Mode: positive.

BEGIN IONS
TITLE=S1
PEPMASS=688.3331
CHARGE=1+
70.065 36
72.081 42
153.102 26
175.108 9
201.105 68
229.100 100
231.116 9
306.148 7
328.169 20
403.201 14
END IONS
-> Peaks explained: 201.105 C9H17N2OS+, 72.081 C4H10N+, 70.065 C4H8N+. Ion formula probably C29H50N7O10S+. Retention 3.1 min.

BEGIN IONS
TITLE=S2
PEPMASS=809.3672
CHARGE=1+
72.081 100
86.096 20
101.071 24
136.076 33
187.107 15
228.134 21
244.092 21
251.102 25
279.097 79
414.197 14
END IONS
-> By mass alone: 136.076 C8H10NO+, 101.071 C4H9N2O+, 86.096 C5H12N+, 72.081 C4H10N+. Commonly read as 136.076 (tyrosine immonium), 86.096 (leucine or isoleucine immonium), though other structures fit. Retention 3.1 min.

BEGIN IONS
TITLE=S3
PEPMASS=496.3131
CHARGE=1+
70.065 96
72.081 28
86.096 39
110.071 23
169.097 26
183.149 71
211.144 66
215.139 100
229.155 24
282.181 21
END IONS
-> Main product ions: 215.139 C10H19N2O3+, 211.144 C11H19N2O2+, 183.149 C10H19N2O+, 70.065 C4H8N+. C24H42N5O6+; most likely C24H41N5O6 as [M+H]+. No structure assigned. Retention 3.1 min.

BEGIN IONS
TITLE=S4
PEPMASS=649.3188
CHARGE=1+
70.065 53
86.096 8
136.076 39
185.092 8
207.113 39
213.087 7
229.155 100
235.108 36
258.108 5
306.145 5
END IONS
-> Ion formula probably C30H45N6O10+. Retention 3.1 min.

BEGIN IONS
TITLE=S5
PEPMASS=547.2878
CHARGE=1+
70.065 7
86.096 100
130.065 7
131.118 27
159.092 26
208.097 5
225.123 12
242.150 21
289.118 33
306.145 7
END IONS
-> Ion formula probably C26H39N6O7+. Retention 3.2 min.

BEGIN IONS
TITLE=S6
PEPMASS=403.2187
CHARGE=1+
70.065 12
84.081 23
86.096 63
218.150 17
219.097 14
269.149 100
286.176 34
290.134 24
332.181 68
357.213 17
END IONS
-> Mass differences fit CH2O2 to 357.213. Fragments: 332.181 C14H26N3O6+, 286.176 C13H24N3O4+, 269.149 C13H21N2O4+, 86.096 C5H12N+. C17H31N4O7+; most likely C17H30N4O7 as [M+H]+. No structure assigned. Retention 3.2 min.

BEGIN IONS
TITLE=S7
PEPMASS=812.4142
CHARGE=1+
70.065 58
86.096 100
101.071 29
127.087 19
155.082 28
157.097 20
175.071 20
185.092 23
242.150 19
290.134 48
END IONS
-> By mass alone: 157.097 C7H13N2O2+, 155.082 C7H11N2O2+, 101.071 C4H9N2O+, 86.096 C5H12N+, 70.065 C4H8N+. Commonly read as 86.096 (leucine or isoleucine immonium), 70.065 (proline immonium), though other structures fit. Retention 3.2 min.

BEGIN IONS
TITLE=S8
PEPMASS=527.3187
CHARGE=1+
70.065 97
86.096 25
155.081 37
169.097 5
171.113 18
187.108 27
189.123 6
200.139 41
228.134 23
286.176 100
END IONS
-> C24H43N6O7+; most likely C24H42N6O7 as [M+H]+. No structure assigned. Retention 3.2 min.

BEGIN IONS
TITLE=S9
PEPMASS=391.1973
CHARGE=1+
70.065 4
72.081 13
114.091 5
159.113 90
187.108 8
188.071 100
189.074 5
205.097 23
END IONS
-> Tentatively CC(C)C(NC(=O)C(N)CO)C(=O)NC(Cc1c[nH]c2ccccc12)C(=O)O or a related isomer (C19H26N4O5, [M+H]+). Retention 3.2 min.
Candidates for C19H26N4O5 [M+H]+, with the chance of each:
  CC(C)C(N)C(=O)NC(CO)C(=O)NC(Cc1c[nH]c2ccccc12)C(=O)O 21%
  CC(C)C(NC(=O)C(N)CO)C(=O)NC(Cc1c[nH]c2ccccc12)C(=O)O 3%
  something else 76%

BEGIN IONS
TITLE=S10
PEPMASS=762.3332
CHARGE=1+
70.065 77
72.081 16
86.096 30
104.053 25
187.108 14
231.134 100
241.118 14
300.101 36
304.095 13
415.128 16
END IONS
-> By mass alone: 86.096 C5H12N+, 72.081 C4H10N+, 70.065 C4H8N+. Commonly read as 86.096 (leucine or isoleucine immonium), 70.065 (proline immonium), though other structures fit. Retention 3.2 min.

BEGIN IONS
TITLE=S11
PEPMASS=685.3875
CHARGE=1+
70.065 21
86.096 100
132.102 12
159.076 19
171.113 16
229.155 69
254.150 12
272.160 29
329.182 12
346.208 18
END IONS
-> By mass alone: 171.113 C8H15N2O2+, 159.076 C6H11N2O3+, 132.102 C6H14NO2+, 86.096 C5H12N+, 70.065 C4H8N+. Commonly read as 86.096 (leucine or isoleucine immonium), 70.065 (proline immonium), though other structures fit. Retention 3.2 min.

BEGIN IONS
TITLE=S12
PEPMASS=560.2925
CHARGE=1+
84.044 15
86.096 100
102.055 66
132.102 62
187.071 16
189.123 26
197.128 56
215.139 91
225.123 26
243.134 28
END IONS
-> Tentatively CCC(C)C(NC(=O)C(C)NC(=O)C(CC(C)C)NC(=O)C(N)CCC(=O)O)C(=O)NC(CC(=O)O)C(=O)O or a related isomer (C24H41N5O10, [M+H]+). Retention 3.2 min.

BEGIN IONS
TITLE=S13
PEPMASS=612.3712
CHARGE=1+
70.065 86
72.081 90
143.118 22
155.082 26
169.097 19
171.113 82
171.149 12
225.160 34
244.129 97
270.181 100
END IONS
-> Peaks explained: 270.181 C13H24N3O3+, 244.129 C10H18N3O4+. Ion formula probably C28H50N7O8+. Retention 3.2 min.

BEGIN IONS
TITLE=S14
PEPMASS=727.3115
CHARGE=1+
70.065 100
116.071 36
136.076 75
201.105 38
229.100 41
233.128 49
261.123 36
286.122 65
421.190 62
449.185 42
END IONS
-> Fragments: 233.128 C13H17N2O2+, 136.076 C8H10NO+, 70.065 C4H8N+. Ion formula probably C35H47N6O9S+. Retention 3.2 min.

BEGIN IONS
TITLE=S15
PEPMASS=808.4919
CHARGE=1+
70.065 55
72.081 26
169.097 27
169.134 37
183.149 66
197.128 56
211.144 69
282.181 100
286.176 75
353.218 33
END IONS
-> Ion formula probably C38H66N9O10+. Retention 3.2 min.

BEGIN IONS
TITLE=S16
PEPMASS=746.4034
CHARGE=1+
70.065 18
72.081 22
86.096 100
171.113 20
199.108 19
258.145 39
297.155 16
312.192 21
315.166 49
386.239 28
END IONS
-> By mass alone: 171.113 C8H15N2O2+, 86.096 C5H12N+, 72.081 C4H10N+, 70.065 C4H8N+. Commonly read as 86.096 (leucine or isoleucine immonium), 70.065 (proline immonium), though other structures fit. Retention 3.3 min.

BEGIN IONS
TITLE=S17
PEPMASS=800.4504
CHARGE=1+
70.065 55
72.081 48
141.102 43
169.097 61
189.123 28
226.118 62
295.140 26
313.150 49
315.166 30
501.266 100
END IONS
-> By mass alone: 169.097 C8H13N2O2+, 141.102 C7H13N2O+, 72.081 C4H10N+, 70.065 C4H8N+. Commonly read as 70.065 (proline immonium), though other structures fit. Retention 3.3 min.

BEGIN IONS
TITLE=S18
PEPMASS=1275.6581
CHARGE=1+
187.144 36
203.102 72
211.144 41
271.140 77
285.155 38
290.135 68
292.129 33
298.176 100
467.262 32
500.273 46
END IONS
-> Unassigned. Retention 3.3 min.

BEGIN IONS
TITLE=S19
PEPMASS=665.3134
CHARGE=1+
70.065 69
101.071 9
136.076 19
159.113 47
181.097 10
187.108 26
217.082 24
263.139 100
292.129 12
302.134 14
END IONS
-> Ion formula probably C30H45N6O11+. Retention 3.3 min.
Candidates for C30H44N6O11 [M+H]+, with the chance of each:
  CC(=O)NC(CO)C(=O)NC(C(=O)NC(CO)C(=O)NC(CO)C(=O)N1CCCC1C(=O)NC(Cc1ccccc1)C(=O)O)C(C)C (in silico) 11%
  CC(NC(=O)C1CCCN1C(=O)C(CO)NC(=O)C(N)C(C)C)C(=O)NC(Cc1ccc(O)cc1)C(=O)NC(CCC(=O)O)C(=O)O 4%
  something else 85%

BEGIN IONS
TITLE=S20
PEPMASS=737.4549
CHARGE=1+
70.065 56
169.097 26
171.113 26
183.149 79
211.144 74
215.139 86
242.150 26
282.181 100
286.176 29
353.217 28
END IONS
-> Ion formula probably C35H61N8O9+. Retention 3.3 min.

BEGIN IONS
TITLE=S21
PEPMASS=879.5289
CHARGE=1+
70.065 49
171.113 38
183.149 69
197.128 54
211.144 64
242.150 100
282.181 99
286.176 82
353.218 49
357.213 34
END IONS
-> By mass alone: 171.113 C8H15N2O2+, 70.065 C4H8N+. Commonly read as 70.065 (proline immonium), though other structures fit. Retention 3.3 min.

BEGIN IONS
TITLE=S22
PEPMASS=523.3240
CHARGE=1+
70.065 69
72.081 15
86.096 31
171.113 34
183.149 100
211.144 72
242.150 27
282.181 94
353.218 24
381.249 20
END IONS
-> Fragment formulas: 282.181 C14H24N3O3+, 211.144 C11H19N2O2+, 183.149 C10H19N2O+, 70.065 C4H8N+. C25H43N6O6+; most likely C25H42N6O6 as [M+H]+. No structure assigned. Class: Carboxylic acids and derivatives. Retention 3.3 min.

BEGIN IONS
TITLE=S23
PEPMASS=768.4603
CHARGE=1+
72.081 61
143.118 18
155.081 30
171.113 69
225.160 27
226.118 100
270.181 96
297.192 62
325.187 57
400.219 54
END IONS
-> By mass alone: 171.113 C8H15N2O2+, 155.081 C7H11N2O2+, 143.118 C7H15N2O+, 72.081 C4H10N+. Retention 3.3 min.

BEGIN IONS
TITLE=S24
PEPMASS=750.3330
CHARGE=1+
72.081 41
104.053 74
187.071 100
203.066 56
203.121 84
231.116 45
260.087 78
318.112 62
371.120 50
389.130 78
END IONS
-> By mass alone: 72.081 C4H10N+. Retention 3.3 min.

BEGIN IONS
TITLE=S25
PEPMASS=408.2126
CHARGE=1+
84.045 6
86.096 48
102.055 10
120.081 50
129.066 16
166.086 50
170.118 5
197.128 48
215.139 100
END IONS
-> Fragment formulas: 215.139 C10H19N2O3+, 197.128 C10H17N2O2+, 166.086 C9H12NO2+, 120.081 C8H10N+. Tentatively Glu-Ile-Phe, CCC(C)C(NC(=O)C(N)CCC(=O)O)C(=O)NC(Cc1ccccc1)C(=O)O or a related isomer (C20H29N3O6, [M+H]+). Class: Polypeptides. Retention 3.3 min.
Candidates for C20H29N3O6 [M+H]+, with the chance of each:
  Glu-Leu-Phe, CC(C)CC(NC(=O)C(N)CCC(=O)O)C(=O)NC(Cc1ccccc1)C(=O)O 30%
  Glu-Ile-Phe, CCC(C)C(NC(=O)C(N)CCC(=O)O)C(=O)NC(Cc1ccccc1)C(=O)O 28%
  something else 42%

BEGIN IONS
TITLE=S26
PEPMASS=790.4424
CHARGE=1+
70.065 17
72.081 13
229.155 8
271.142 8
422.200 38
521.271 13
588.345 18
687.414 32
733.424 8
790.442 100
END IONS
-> By mass alone: 72.081 C4H10N+, 70.065 C4H8N+. Commonly read as 70.065 (proline immonium), though other structures fit. Retention 3.3 min.

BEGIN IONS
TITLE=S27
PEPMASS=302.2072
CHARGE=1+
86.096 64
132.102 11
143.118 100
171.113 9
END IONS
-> Fragment formulas: 171.113 C8H15N2O2+, 143.118 C7H15N2O+, 132.102 C6H14NO2+, 86.096 C5H12N+. Tentatively Gly-Leu-Ile, CCC(C)C(NC(=O)C(CC(C)C)NC(=O)CN)C(=O)O or a related isomer (C14H27N3O4, [M+H]+). Retention 3.3 min.
Candidates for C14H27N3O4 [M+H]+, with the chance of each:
  Gly-Ile-Ile, CCC(C)C(NC(=O)C(NC(=O)CN)C(C)CC)C(=O)O 17%
  Gly-Leu-Ile, CCC(C)C(NC(=O)C(CC(C)C)NC(=O)CN)C(=O)O 5%
  Gly-Ile-Leu, CCC(C)C(NC(=O)CN)C(=O)NC(CC(C)C)C(=O)O 4%
  something else 74%

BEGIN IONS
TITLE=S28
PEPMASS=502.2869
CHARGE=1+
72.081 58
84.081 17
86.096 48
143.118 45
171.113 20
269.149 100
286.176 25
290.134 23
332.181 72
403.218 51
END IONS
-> C22H40N5O8+; most likely C22H39N5O8 as [M+H]+. No structure assigned. Retention 3.3 min.

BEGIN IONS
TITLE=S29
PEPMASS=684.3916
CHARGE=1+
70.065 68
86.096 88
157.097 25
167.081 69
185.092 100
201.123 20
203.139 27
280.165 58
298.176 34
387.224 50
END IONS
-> Ion formula probably C31H54N7O10+. Another ion of the same compound would help confirm this. Retention 3.3 min.

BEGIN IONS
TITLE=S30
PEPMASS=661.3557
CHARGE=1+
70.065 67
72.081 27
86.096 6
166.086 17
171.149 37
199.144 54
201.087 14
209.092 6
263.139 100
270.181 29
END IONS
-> Fragment formulas: 270.181 C13H24N3O3+, 263.139 C14H19N2O3+, 199.144 C10H19N2O2+, 171.149 C9H19N2O+, 72.081 C4H10N+, 70.065 C4H8N+. Ion formula probably C32H49N6O9+. Retention 3.4 min.

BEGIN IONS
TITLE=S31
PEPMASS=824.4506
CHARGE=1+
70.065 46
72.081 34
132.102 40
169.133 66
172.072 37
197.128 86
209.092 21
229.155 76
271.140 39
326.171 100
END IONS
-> Fragments: 326.171 C15H24N3O5+, 229.155 C11H21N2O3+, 197.128 C10H17N2O2+. Ion formula probably C37H62N9O12+. Retention 3.4 min.
Candidates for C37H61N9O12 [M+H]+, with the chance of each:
  CCC(C)C(NC(=O)C(CO)NC(=O)C(NC(=O)C1CCCN1C(=O)C(C)NC(=O)C(N)CC(N)=O)C(C)C)C(=O)N1CCCC1C(=O)NC(CCC(C)=O)C(=O)O 5%
  CC(C)CC(NC(=O)CNC(=O)C(CCC(N)=O)NC(=O)C1CCC(=O)N1)C(=O)NC(CC(C)C)C(=O)N1CCCC1C(=O)NC(C(=O)NC(CO)C(=O)O)C(C)C (in silico) 5%
  something else 90%

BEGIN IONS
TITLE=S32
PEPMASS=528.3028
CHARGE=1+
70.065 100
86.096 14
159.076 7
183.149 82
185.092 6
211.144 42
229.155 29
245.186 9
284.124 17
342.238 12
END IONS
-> Peaks explained: 211.144 C11H19N2O2+, 183.149 C10H19N2O+, 70.065 C4H8N+. C24H42N5O8+; most likely C24H41N5O8 as [M+H]+. No structure assigned. Retention 3.4 min.

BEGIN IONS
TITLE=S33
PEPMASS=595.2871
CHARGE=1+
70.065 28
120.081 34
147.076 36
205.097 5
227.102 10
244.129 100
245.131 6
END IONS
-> Ion formula probably C28H40N6NaO7+. Another ion of the same compound would help confirm this. Retention 3.4 min.

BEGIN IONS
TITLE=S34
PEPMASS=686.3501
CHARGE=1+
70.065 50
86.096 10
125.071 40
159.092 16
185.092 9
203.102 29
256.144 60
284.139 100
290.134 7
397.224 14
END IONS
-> Ion formula probably C33H48N7O9+. Retention 3.4 min.

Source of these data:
Source given for the study: Mammalia
Mass spectrometer: Q Exactive
Study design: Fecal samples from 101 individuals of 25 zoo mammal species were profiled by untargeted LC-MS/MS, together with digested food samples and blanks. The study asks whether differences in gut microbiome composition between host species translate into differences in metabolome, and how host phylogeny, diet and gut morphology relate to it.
Extract: 50% methanol
Material: in vitro digested food
Method: LC-MS/MS, Q Exactive, DDA
Dataset: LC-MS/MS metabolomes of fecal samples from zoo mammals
Keywords: Feces
